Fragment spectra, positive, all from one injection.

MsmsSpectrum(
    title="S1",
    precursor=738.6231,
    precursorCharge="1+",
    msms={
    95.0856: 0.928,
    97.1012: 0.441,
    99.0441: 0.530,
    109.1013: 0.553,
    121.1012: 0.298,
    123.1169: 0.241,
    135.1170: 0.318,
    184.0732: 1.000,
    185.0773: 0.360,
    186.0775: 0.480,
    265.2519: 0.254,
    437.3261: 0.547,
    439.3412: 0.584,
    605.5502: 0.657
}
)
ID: Fragments with one fitting formula: 135.1170 C10H15+, 123.1169 C9H15+, 121.1012 C9H13+, 109.1013 C8H13+, 97.1012 C7H13+, 95.0856 C7H11+. No formula scored well. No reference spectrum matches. It comes off at 63.0 min.

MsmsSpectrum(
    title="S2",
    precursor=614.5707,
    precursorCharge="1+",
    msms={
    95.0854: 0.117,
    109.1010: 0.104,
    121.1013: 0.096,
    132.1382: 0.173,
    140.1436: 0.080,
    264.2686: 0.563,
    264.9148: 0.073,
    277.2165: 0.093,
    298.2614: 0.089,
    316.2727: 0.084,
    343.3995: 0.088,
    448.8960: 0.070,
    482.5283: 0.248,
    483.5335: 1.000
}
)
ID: Ion formula probably C37H76NO5+. Estimated probability 0.71. It comes off at 63.1 min.
Peak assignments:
- 95.0854 C7H11+
- 109.1010 C8H13+
- 121.1013 C9H13+
- 264.2686 C18H34N+
- 277.2165 C18H29O2+
- 482.5283 C32H68NO+

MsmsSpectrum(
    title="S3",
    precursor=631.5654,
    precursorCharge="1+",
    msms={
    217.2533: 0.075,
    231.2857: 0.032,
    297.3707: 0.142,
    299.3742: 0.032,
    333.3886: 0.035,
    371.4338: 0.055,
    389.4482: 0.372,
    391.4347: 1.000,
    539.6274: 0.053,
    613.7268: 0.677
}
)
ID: The ion is C41H75O4+. This scan alone may not settle the call. Much of the strong signal is not assigned to this ion. It comes off at 63.1 min.

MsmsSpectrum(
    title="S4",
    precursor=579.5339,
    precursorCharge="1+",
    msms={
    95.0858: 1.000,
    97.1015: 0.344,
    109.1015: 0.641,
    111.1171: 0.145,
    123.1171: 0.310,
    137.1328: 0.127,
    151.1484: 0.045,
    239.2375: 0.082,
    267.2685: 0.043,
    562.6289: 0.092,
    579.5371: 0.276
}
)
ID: Ion formula probably C37H71O4+. It comes off at 63.1 min.
Peak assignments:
- 95.0858 C7H11+
- 97.1015 C7H13+
- 109.1015 C8H13+
- 111.1171 C8H15+
- 123.1171 C9H15+
- 137.1328 C10H17+
- 151.1484 C11H19+
- 239.2375 C16H31O+
- 267.2685 C18H35O+
- 579.5371 precursor

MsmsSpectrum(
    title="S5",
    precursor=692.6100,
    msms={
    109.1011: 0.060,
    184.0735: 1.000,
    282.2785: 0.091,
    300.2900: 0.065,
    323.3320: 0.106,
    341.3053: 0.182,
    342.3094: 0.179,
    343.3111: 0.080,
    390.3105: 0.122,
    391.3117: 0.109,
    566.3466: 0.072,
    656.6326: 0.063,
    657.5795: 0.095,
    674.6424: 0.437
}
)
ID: Fragments with one fitting formula: 109.1011 C8H13+. No formula scored well. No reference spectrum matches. It comes off at 63.1 min.

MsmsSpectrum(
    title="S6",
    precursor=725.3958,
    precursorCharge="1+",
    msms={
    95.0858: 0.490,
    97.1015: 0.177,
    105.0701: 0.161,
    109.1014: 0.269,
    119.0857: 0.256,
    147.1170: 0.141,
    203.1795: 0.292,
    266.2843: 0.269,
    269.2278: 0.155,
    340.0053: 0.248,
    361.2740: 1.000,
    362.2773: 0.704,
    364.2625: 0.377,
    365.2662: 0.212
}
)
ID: Fragments with one fitting formula: 147.1170 C11H15+, 119.0857 C9H11+, 109.1014 C8H13+, 105.0701 C8H9+, 97.1015 C7H13+, 95.0858 C7H11+. No formula scored well. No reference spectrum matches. It comes off at 63.1 min.

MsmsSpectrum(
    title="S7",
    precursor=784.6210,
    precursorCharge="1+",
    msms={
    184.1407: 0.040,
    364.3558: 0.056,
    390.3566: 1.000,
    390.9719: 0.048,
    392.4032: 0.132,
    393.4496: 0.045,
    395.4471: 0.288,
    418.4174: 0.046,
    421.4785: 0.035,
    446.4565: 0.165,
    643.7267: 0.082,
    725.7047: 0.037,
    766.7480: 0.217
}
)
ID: Ion C45H87NO7P+, likely [M+H]+ of C45H86NO7P; structure open. Class: Glycerophospholipids. This scan alone may not settle the call. Estimated probability 0.91. It comes off at 63.2 min.
Peak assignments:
- 364.3558 C24H46NO+
- 390.3566 C22H48NO4+

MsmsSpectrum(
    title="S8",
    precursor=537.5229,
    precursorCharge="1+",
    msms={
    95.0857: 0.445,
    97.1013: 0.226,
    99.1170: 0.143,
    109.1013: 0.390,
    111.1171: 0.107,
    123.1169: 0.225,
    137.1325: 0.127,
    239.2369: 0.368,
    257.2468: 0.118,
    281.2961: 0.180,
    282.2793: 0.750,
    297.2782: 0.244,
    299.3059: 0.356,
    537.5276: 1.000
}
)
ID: Fragments with one fitting formula: 137.1325 C10H17+, 123.1169 C9H15+, 111.1171 C8H15+, 109.1013 C8H13+, 99.1170 C7H15+, 97.1013 C7H13+, 95.0857 C7H11+. No formula scored well. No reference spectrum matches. It comes off at 63.2 min.

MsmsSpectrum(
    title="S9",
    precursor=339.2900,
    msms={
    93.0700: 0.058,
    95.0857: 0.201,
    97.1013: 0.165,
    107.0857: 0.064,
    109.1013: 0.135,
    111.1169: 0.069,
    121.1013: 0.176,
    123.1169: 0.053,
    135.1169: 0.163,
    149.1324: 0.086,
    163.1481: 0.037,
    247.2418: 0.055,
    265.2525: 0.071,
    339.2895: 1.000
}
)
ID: Ion C21H39O3+, likely [M+H-H2O]+ of C21H40O4; structure open. Estimated probability 0.84. It comes off at 63.2 min.
Peak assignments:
- 93.0700 C7H9+
- 95.0857 C7H11+
- 97.1013 C7H13+
- 107.0857 C8H11+
- 109.1013 C8H13+
- 111.1169 C8H15+
- 121.1013 C9H13+
- 123.1169 C9H15+
- 135.1169 C10H15+
- 149.1324 C11H17+
- 163.1481 C12H19+
- 247.2418 C18H31+ loss of C3H8O3
- 265.2525 C18H33O+ loss of C3H6O2
- 339.2895 precursor

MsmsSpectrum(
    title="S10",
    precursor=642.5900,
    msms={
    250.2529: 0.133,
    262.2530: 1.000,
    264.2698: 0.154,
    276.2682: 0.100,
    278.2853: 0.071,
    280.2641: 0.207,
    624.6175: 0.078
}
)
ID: Tentative formulas, best first: C41H76N3O2+ 0.56. If C41H76N3O2+: fragment formulas: 280.2641 C18H34NO+, 278.2853 C19H36N+, 276.2682 C19H34N+, 264.2698 C18H34N+, 262.2530 C18H32N+, 250.2529 C17H32N+. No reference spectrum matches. It comes off at 63.3 min.

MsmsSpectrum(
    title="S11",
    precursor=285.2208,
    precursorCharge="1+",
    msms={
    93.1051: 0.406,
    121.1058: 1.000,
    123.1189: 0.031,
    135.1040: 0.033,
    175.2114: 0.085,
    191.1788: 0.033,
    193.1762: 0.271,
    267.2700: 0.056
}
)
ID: The ion is C20H29O+. This scan alone may not settle the call. Much of the strong signal is not assigned to this ion. It comes off at 63.6 min.

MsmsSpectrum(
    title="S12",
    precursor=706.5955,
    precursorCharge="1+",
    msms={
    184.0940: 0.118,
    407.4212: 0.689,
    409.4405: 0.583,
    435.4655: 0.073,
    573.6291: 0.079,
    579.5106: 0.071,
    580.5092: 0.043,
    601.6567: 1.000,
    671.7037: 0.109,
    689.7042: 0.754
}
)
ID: The ion is C43H80NO6+. This scan alone may not settle the call. Much of the strong signal is not assigned to this ion. It comes off at 63.6 min.

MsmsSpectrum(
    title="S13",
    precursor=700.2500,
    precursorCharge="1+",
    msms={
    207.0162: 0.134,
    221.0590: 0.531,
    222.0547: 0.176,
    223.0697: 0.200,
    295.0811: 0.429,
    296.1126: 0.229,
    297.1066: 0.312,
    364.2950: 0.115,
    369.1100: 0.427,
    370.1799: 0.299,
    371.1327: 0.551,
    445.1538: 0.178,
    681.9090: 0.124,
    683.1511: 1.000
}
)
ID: Reads as siloxane background ion. This scan alone may not settle the call. Estimated probability 0.93. It comes off at 63.6 min.

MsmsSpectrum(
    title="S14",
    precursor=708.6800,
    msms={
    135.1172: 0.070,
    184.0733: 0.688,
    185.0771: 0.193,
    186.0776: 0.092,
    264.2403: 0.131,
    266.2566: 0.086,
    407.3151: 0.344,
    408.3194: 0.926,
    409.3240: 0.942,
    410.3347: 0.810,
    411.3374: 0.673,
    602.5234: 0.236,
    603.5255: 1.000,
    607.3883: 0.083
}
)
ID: Fragments with one fitting formula: 135.1172 C10H15+. No formula scored well. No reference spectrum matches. It comes off at 63.7 min.

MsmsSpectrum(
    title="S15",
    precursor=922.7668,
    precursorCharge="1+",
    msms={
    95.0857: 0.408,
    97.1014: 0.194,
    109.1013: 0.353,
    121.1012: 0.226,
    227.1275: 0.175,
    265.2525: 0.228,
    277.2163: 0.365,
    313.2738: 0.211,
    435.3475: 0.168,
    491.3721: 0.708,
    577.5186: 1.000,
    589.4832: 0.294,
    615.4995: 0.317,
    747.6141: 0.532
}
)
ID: Fragments with one fitting formula: 121.1012 C9H13+, 109.1013 C8H13+, 97.1014 C7H13+, 95.0857 C7H11+. No formula scored well. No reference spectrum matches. It comes off at 63.8 min.

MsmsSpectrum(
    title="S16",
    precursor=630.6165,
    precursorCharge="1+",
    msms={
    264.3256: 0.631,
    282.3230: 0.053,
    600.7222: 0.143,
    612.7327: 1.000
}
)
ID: The ion is C42H80NO2+. This scan alone may not settle the call. Much of the strong signal is not assigned to this ion. It comes off at 63.8 min.

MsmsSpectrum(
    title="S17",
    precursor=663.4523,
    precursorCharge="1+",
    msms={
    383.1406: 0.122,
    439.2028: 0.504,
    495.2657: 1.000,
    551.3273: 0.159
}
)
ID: Likely Tris(2,4-di-tert-butylphenyl)phosphate, CC(C)(C)c1ccc(OP(=O)(Oc2ccc(C(C)(C)C)cc2C(C)(C)C)Oc2ccc(C(C)(C)C)cc2C(C)(C)C)c(C(C)(C)C)c1 or a close isomer (C42H63O4P, [M+H]+). Class: Organic phosphoric acids and derivatives. Estimated probability 0.83. It comes off at 63.9 min.
Candidates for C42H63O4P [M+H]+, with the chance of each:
- 0.43 Tris(2,4-di-tert-butylphenyl)phosphate, CC(C)(C)c1ccc(OP(=O)(Oc2ccc(C(C)(C)C)cc2C(C)(C)C)Oc2ccc(C(C)(C)C)cc2C(C)(C)C)c(C(C)(C)C)c1
- 0.03 tris(3,5-ditert-butylphenyl) phosphate, CC(C)(C)c1cc(OP(=O)(Oc2cc(C(C)(C)C)cc(C(C)(C)C)c2)Oc2cc(C(C)(C)C)cc(C(C)(C)C)c2)cc(C(C)(C)C)c1
- 0.54 something else
Peak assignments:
- 383.1406 C22H24O4P+
- 439.2028 C26H32O4P+
- 495.2657 C30H40O4P+
- 551.3273 C34H48O4P+

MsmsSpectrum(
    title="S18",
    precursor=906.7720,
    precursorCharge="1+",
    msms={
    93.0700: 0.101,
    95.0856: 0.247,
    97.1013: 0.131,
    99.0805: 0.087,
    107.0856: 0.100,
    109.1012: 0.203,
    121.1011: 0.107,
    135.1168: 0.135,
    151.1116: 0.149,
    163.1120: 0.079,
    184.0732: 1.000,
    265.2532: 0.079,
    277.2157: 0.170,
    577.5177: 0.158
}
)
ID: Fragments with one fitting formula: 135.1168 C10H15+, 121.1011 C9H13+, 109.1012 C8H13+, 107.0856 C8H11+, 97.1013 C7H13+, 95.0856 C7H11+, 93.0700 C7H9+. No formula scored well. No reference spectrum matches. It comes off at 63.9 min.

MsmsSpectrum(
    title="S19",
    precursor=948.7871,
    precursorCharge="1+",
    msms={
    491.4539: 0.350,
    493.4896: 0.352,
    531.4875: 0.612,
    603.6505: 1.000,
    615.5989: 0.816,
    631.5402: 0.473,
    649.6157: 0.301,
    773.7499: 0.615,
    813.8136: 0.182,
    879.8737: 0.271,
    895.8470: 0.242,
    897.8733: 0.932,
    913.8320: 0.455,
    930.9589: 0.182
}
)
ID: The ion is C57H106NO9+. This scan alone may not settle the call. It comes off at 64.0 min.

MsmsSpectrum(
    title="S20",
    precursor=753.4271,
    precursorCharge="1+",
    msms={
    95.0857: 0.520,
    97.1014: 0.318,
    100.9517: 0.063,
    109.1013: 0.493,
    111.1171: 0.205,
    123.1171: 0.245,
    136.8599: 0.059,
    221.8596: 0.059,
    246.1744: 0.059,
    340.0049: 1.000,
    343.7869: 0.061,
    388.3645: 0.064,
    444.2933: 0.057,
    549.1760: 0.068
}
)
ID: Fragments with one fitting formula: 123.1171 C9H15+, 111.1171 C8H15+, 109.1013 C8H13+, 97.1014 C7H13+, 95.0857 C7H11+. No formula scored well. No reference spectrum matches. It comes off at 64.0 min.

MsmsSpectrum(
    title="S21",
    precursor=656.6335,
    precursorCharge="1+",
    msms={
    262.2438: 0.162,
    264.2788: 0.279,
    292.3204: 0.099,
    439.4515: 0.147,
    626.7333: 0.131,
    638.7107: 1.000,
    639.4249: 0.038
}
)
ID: Ion formula probably C44H82NO2+. This scan alone may not settle the call. Much of the strong signal is not assigned to this ion. It comes off at 64.1 min.

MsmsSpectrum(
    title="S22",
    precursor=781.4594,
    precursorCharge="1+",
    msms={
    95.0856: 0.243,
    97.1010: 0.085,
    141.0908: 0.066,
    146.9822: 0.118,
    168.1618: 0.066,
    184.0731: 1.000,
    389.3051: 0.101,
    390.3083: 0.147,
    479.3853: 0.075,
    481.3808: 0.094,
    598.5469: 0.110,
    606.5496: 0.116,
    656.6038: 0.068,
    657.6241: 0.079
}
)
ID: Fragments with one fitting formula: 97.1010 C7H13+, 95.0856 C7H11+. No formula scored well. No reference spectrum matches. It comes off at 64.1 min.

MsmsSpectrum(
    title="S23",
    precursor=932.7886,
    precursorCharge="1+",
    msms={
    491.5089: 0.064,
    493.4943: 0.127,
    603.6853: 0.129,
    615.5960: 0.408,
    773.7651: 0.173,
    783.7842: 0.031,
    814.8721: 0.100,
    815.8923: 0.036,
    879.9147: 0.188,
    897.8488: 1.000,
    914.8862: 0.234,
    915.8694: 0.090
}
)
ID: Ion formula probably C57H106NO8+. This scan alone may not settle the call. Much of the strong signal is not assigned to this ion. It comes off at 64.2 min.

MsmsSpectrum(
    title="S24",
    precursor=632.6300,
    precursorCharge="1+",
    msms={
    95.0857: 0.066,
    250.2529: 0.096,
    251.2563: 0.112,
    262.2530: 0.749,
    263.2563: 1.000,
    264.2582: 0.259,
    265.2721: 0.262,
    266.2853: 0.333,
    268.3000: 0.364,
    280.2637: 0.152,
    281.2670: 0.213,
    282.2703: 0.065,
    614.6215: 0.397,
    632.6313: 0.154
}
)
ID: Ion formula probably C42H82NO2+. This scan alone may not settle the call. Estimated probability 0.55. It comes off at 64.2 min.
Candidates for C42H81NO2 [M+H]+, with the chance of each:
- 0.16 N-[(E,2S,3R)-3-hydroxyoctadec-4-en-2-yl]tetracos-15-enamide, CCCCCCCCC=CCCCCCCCCCCCCCC(=O)NC(C)C(O)C=CCCCCCCCCCCCCC
- 0.84 something else
Peak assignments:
- 95.0857 C7H11+
- 250.2529 C17H32N+
- 262.2530 C18H32N+
- 266.2853 C18H36N+
- 268.3000 C18H38N+
- 280.2637 C18H34NO+
- 614.6215 C42H80NO+ loss of H2O
- 632.6313 precursor

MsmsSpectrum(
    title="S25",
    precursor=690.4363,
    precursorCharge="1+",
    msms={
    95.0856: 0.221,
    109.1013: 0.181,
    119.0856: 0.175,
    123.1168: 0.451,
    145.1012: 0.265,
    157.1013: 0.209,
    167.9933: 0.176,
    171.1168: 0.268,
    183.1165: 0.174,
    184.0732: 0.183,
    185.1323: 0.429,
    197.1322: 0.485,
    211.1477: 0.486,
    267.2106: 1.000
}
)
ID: Fragments with one fitting formula: 157.1013 C12H13+, 145.1012 C11H13+, 123.1168 C9H15+, 119.0856 C9H11+, 109.1013 C8H13+, 95.0856 C7H11+. No formula scored well. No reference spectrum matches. It comes off at 64.2 min.

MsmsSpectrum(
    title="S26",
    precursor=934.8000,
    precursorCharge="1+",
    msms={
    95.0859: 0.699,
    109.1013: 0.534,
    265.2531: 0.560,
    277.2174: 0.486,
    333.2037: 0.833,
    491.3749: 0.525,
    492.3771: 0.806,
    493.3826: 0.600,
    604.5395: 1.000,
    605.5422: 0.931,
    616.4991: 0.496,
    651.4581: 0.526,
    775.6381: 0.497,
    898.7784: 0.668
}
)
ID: Mass differences fit 2 H2O to 898.7784. Fragments with one fitting formula: 109.1013 C8H13+, 95.0859 C7H11+. No formula scored well. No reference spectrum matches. It comes off at 64.3 min.

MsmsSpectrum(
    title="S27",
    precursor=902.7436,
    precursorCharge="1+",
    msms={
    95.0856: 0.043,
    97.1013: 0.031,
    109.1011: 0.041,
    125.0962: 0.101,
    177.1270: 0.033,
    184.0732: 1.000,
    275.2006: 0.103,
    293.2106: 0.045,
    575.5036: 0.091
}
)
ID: No formula scored well. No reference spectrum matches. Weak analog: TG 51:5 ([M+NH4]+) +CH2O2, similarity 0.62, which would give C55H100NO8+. It comes off at 64.5 min.

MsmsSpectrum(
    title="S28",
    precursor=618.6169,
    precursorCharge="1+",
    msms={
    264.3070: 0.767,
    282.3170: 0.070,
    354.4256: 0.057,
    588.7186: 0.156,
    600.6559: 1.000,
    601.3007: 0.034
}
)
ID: The ion is C41H80NO2+. This scan alone may not settle the call. Much of the strong signal is not assigned to this ion. It comes off at 64.7 min.

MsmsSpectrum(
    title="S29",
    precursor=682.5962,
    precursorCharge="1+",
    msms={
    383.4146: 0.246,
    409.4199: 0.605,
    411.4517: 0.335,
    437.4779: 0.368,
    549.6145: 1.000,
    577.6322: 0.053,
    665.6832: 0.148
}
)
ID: The ion is C41H80NO6+. This scan alone may not settle the call. Much of the strong signal is not assigned to this ion. It comes off at 64.7 min.

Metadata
Sample origin: Mus musculus; MERS coronavirus
MS platform: LTQ Orbitrap Velos
Study design: Lipidomics of lungs from hDPP4 transgenic mice infected with mouse-adapted icMERS-CoV at two doses, compared with mock-infected controls, sampled on days 2, 4 and 7. The study is part of a multi-omics compendium of host responses to viral infection.
Preparation in this study: MPLEx chloroform/methanol extraction of lung homogenate; lipid (organic) phase analysed by LC-MS/MS on an LTQ Orbitrap Velos, positive mode, HSS T3 column.
Method: lipidomics LC-MS/MS positive mode, LTQ Orbitrap Velos, HSS T3
Strain: C57BL/6J-hDPP4
Dose: 5x10^4 pfu
Treatment: icMERS-CoV MA1 infection, 5x10^4 pfu
Material: lung
Time: day 2
Study: Mouse lung lipidome response to an icMERS coronavirus MM001
Accession: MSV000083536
